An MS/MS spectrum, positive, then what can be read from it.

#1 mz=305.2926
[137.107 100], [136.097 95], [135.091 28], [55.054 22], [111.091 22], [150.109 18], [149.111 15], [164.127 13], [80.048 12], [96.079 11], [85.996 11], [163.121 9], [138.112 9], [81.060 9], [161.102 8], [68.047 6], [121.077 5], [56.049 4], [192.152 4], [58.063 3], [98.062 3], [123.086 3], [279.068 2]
Small ions: 137.107 C8H13N2+, 55.054 C4H7+. It comes off at 3.3 min.

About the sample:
Species: Antarctic bacteria
MS platform: Agilent QTOF
Study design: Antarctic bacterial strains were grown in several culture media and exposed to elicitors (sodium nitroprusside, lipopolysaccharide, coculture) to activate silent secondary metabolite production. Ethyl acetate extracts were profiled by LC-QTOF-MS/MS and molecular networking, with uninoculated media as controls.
Treatment: sodium nitroprusside (SNP)
Medium: YES
Title: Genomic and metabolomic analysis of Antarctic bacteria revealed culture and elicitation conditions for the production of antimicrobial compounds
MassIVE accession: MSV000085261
